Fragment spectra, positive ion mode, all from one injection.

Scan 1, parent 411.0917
1) [127.0379, 0.83] "C6H7O3+"
2) [143.0334, 0.66] "C6H7O4+"
3) [151.0369, 0.14]
4) [183.0301, 0.18]
5) [185.0437, 0.75] "C8H9O5+"
6) [187.0207, 0.18]
7) [197.0432, 1.00] "C9H9O5+"
8) [213.0397, 0.31] "C9H9O6+"
9) [221.0451, 0.19]
10) [229.0485, 0.13] "C13H9O4+"
11) [233.0420, 0.13] "C12H9O5+"
12) [237.0362, 0.19]
13) [249.0383, 0.36] "C12H9O6+"
14) [255.0497, 0.46] "C11H11O7+"
15) [267.0497, 0.80] "C12H11O7+"
16) [293.0650, 0.22] "C14H13O7+"
17) [305.0630, 0.16] "C15H13O7+"
18) [311.0772, 0.21]
19) [357.0628, 0.19]
20) [375.0719, 0.21]
21) [393.0805, 0.28] "C18H17O10+ (loss of H2O)"
22) [411.0950, 0.17] "precursor"
ID: Tentative composition C18H19O11+. Elutes at 0.8 min.

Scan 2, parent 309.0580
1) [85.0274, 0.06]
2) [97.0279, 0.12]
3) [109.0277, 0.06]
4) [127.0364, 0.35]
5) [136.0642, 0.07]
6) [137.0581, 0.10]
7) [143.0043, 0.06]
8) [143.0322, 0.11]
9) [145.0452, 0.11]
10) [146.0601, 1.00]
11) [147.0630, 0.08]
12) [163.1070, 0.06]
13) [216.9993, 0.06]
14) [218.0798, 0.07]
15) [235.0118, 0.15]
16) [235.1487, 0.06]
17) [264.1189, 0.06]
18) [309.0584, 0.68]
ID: Small ions: 85.0274 C4H5O2+. Elutes at 0.8 min.

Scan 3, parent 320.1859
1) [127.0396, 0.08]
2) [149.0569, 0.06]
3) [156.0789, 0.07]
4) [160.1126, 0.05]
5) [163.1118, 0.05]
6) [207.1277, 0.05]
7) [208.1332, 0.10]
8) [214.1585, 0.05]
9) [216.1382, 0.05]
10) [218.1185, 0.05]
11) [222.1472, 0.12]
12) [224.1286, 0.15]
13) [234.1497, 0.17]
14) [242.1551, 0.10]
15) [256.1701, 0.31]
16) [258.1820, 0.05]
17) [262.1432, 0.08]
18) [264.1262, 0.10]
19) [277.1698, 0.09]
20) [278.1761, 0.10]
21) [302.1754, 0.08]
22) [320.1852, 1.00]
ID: Losses from the precursor: H2O to 302.1754, CH2O2 + H2O to 256.1701. Small ions: 163.1118 C11H15O+. Elutes at 1.0 min.

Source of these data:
Source given for the study: food metagenome
Instrument: maXis
Preparation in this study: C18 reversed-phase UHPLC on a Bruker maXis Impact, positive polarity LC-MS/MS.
Run details: method: maXis Impact C18 RP-UHPLC positive mode; setting: food; material: Raw Honey
Project: GFOP CMI workshop test data
Keywords: CMI workshop
Accession: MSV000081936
